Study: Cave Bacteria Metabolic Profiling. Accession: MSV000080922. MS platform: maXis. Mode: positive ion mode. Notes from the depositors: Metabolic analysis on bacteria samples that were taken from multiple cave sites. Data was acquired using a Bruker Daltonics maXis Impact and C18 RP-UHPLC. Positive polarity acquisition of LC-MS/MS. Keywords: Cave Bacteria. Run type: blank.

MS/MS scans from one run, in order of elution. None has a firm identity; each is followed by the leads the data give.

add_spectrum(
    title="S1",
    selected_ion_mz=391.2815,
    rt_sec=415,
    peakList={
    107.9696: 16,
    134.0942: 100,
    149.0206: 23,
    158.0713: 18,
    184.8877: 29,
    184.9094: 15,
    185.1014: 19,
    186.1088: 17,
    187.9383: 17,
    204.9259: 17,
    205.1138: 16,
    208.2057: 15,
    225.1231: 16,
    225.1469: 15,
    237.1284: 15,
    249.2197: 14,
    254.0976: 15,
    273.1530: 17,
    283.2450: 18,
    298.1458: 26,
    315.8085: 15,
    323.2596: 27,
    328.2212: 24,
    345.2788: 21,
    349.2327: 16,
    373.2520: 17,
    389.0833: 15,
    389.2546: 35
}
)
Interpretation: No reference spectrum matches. Formula: undetermined. Precursor loses C3H6 to 349.2327, CH2O2 to 345.2788.

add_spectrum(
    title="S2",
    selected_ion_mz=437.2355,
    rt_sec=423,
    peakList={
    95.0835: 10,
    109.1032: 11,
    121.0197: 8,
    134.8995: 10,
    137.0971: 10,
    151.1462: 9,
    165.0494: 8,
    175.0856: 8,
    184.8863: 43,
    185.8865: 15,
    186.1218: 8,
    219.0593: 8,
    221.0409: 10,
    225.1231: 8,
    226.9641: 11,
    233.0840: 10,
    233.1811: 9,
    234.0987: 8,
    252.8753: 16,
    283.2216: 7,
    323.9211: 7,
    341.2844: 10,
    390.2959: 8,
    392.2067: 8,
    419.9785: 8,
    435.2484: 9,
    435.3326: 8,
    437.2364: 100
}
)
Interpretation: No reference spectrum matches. Formula: undetermined. Small ions: 109.1032 C8H13+.

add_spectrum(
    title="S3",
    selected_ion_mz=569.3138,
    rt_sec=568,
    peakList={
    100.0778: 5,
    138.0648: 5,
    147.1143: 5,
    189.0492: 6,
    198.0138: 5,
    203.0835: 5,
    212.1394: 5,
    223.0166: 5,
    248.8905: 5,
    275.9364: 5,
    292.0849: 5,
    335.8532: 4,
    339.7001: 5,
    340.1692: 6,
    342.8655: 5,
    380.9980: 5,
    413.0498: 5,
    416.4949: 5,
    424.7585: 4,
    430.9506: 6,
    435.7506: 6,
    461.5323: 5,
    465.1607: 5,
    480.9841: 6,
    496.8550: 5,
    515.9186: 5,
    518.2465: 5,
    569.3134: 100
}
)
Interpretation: Best ion formula, uncertain: C24H50NaO13+. This ion alone may not settle the call.

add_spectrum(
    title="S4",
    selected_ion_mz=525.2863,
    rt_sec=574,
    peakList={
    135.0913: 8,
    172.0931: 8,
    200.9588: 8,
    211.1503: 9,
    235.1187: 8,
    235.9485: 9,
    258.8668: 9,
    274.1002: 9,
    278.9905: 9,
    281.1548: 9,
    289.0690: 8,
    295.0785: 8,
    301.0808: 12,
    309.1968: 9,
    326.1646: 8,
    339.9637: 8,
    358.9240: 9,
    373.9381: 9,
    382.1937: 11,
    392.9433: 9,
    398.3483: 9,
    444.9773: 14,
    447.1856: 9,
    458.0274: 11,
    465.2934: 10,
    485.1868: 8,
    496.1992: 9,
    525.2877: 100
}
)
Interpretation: Best ion formula, uncertain: C22H46NaO12+. This ion alone may not settle the call.

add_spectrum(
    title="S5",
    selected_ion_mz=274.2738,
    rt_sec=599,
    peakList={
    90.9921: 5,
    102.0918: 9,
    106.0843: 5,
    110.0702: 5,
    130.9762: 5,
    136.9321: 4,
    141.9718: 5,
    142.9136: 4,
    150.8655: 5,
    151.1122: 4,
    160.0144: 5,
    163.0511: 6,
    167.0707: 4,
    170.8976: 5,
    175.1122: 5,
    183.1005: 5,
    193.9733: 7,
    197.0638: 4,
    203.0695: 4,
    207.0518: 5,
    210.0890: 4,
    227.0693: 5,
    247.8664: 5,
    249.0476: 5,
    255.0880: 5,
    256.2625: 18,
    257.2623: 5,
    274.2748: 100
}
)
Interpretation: Best ion formula, uncertain: C16H36NO2+.

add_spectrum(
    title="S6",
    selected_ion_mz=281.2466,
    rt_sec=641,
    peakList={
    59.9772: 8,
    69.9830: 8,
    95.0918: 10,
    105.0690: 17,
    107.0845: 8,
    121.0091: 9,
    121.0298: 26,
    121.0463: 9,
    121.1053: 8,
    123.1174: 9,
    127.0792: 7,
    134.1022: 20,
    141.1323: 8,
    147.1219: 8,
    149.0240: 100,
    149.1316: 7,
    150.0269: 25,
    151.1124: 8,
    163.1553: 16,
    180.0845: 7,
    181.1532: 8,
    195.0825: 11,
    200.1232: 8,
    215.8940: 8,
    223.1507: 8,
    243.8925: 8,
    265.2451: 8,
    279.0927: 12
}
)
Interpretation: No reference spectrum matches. Formula: undetermined.

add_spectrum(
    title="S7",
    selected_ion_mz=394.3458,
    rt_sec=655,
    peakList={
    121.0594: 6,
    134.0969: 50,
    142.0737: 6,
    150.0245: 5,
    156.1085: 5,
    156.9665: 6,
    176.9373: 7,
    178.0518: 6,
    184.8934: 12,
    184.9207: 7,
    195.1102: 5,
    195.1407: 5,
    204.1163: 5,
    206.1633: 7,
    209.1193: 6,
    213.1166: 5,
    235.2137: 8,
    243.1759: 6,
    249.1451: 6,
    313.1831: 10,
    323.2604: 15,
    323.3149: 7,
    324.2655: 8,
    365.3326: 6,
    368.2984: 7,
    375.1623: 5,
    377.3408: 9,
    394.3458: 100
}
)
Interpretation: Best ion formula, uncertain: C28H44N+. This scan alone may not settle the call.

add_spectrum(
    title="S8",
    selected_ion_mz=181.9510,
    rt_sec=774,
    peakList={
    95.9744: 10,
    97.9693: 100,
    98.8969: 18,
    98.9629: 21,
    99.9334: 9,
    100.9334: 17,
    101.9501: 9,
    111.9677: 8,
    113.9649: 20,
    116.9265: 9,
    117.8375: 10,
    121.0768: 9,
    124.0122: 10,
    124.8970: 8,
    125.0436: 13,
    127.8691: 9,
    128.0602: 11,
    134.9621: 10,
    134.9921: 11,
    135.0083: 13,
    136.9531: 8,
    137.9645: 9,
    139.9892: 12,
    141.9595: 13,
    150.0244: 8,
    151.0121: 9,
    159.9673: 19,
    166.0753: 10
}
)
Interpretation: Reads as inorganic or metal-containing ion. This scan alone may not settle the call.

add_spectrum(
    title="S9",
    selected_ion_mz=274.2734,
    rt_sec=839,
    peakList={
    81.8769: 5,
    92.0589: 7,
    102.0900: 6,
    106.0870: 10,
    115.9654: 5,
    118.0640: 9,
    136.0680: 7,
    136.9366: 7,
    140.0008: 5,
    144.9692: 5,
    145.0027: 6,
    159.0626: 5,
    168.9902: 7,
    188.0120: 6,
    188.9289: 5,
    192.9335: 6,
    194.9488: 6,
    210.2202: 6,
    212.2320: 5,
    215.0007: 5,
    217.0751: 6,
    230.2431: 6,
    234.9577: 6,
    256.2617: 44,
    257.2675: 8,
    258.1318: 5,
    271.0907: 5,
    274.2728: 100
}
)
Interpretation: Best ion formula, uncertain: C16H36NO2+.

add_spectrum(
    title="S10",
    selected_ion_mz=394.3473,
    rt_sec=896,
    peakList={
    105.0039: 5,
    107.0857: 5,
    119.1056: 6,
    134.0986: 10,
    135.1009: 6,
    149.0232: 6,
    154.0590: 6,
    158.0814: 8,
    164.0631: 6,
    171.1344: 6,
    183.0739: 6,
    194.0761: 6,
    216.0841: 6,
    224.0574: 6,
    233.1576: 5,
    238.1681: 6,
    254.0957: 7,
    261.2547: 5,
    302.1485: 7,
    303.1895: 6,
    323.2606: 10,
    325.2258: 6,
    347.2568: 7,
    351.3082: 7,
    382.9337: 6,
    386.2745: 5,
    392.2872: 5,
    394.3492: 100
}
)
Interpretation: Best ion formula, uncertain: C28H44N+. This scan alone may not settle the call.

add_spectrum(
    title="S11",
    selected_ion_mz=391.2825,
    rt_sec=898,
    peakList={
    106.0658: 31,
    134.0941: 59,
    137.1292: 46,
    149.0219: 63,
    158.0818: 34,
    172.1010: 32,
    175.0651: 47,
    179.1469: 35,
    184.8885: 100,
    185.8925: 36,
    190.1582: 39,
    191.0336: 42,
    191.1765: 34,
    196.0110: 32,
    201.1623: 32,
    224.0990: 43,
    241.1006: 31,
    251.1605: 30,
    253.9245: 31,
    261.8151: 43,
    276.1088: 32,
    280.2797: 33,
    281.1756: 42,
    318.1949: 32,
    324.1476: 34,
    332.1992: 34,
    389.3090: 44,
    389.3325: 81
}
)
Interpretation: Best ion formula, uncertain: C24H39O4+. This scan alone may not settle the call. Much of the strong signal is not assigned to this ion.

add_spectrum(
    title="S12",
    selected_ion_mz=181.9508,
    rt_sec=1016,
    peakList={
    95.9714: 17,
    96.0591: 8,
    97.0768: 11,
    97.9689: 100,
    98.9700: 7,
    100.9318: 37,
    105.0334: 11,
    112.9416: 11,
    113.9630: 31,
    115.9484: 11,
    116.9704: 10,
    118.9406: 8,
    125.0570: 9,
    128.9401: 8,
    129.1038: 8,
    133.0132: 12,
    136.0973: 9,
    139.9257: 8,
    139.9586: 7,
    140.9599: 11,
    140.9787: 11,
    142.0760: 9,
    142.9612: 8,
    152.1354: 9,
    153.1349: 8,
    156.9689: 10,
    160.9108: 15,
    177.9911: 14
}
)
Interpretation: Reads as inorganic or metal-containing ion. This scan alone may not settle the call.

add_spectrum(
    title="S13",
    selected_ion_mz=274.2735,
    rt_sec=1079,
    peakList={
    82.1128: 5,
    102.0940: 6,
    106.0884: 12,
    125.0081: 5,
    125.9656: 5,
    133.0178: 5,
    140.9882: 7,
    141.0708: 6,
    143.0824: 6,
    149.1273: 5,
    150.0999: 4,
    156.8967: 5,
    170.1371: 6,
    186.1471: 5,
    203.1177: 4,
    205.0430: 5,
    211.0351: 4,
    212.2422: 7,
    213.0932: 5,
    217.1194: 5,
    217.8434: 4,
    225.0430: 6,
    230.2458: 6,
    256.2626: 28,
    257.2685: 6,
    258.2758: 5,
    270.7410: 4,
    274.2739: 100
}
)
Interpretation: Best ion formula, uncertain: C16H36NO2+.

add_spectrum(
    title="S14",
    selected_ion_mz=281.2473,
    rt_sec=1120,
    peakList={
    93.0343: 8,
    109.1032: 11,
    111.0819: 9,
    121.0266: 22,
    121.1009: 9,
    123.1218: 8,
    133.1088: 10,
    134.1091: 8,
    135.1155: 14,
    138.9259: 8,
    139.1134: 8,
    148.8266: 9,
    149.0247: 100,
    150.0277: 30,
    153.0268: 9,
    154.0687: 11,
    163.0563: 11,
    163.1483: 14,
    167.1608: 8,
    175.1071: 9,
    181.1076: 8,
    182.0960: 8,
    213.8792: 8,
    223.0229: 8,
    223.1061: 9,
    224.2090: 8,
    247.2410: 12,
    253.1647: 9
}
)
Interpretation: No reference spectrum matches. Formula: undetermined. Small ions: 139.1134 C9H15O+.

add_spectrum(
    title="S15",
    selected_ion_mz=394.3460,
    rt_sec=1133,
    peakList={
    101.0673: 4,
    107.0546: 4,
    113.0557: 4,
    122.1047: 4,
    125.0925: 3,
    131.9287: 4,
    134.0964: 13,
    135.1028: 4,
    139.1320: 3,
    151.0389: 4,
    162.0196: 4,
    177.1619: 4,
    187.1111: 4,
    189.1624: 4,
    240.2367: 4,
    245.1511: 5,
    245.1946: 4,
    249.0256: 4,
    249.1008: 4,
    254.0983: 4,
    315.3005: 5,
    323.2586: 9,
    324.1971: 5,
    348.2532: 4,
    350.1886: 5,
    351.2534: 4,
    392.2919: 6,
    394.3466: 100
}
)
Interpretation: The ion is C28H44N+. This scan alone may not settle the call.
